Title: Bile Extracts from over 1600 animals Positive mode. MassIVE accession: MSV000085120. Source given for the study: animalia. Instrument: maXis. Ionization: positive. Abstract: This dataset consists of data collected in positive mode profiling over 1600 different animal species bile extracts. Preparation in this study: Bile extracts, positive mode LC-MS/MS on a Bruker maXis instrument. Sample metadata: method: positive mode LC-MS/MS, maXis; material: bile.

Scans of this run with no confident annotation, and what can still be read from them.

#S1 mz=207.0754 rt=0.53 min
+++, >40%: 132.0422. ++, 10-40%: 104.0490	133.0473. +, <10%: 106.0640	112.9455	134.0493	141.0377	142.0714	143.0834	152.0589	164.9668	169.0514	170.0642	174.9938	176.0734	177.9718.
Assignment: Ion C10H11N2O3+, likely [M+H]+ of C10H10N2O3; structure open. (p = 0.76).
Peak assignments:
- 104.0490 C7H6N+
- 106.0640 C7H8N+
- 132.0422 C8H6NO+ (C2H5NO2 lost)

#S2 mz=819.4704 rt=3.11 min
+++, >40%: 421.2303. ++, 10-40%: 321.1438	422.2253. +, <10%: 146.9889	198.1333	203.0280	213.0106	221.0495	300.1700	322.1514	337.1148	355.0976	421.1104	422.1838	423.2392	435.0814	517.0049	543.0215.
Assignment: Best ion formula, uncertain: C36H78NaO14P2+. (p = 0.82).
Peak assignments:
- 213.0106 C3H11NaO7P+

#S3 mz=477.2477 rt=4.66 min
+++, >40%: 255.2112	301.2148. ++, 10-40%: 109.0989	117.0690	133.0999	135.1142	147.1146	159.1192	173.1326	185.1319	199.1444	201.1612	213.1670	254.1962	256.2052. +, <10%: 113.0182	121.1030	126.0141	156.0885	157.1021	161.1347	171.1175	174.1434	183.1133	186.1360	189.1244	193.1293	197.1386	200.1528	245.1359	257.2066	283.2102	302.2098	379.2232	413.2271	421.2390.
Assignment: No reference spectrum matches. Formula: undetermined. Precursor loses C6H8O6 to 301.2148. Low-mass fragments fit 133.0999 C10H13+, 117.0690 C9H9+.

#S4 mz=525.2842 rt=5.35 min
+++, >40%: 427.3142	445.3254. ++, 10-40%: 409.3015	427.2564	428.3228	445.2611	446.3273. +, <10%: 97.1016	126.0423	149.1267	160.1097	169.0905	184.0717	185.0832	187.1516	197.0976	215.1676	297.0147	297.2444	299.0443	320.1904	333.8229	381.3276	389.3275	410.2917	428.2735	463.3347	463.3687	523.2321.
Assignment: Ion C26H46NaO7S+, likely [M+Na]+ of C26H46O7S; structure open. Likely class: Steroids and steroid derivatives. (p = 0.79).
Candidates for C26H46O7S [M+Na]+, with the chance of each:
- 6% CCC1C(O)C2C3CCC(C(C)CCCOS(=O)(=O)O)C3(C)CC(O)C2C2(C)CCC(O)CC12
- 4% CCC1C(O)C2C3CCC(C(C)CC(C)(O)OS(=O)(=O)O)C3(C)CCC2C2(C)CCC(O)CC12
- 90% something else
Peak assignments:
- 197.0976 C11H17OS+
- 427.3142 C26H44NaO3+ (H2O4S lost)
- 428.3228 C26H45NaO3+•
- 445.2611 C23H41O6S+ (C3H5NaO lost)
- 445.3254 C26H46NaO4+ (SO3 lost)

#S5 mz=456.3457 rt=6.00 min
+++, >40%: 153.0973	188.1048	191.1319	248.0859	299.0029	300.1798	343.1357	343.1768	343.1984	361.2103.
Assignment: Best ion formula, uncertain: C29H46NO3+. Another ion of the same compound would help confirm this.

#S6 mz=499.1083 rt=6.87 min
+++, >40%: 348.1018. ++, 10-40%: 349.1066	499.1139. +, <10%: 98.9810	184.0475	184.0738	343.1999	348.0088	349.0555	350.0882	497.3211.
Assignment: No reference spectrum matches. Formula: undetermined.

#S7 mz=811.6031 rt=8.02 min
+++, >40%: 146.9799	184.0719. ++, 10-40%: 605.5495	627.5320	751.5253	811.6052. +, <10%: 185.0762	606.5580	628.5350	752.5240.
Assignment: Likely the lipid PC 38:4 (C46H84NO8P, [M+H]+). The selected precursor is its M+1 isotope peak. (p = 0.70)

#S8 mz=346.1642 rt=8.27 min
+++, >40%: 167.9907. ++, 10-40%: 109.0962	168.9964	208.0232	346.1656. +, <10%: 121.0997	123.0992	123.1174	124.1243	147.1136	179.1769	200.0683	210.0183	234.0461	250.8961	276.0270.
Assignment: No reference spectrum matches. Candidate ion formulas, none certain: C19H24NO5+ 0.60. Assuming C19H24NO5+: fragment formulas: 208.0232 C9H6NO5+, 200.0683 C12H10NO2+, 121.0997 C9H13+.

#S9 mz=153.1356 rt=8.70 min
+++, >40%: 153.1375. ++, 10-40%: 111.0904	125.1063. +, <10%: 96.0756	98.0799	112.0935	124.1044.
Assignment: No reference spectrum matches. Formula: undetermined. Low-mass fragments fit 125.1063 C7H13N2+, 111.0904 C6H11N2+.

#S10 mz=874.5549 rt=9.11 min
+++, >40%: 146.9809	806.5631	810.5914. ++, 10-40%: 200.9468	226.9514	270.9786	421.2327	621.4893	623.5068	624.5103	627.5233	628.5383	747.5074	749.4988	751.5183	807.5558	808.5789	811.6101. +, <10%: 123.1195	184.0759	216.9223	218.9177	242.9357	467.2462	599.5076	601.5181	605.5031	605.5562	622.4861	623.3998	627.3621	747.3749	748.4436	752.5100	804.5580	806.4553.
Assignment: Best ion formula, uncertain: C47H82NNaO10P+. Another ion of the same compound would help confirm this. (p = 0.52).
Peak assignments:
- 752.5100 C40H76NNaO8P+

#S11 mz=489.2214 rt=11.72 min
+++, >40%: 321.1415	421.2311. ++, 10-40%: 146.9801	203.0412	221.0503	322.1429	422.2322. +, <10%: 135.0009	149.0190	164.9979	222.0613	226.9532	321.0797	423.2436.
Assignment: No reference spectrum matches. Candidate ion formulas, none certain: C26H37N2O3S2+ 0.09.
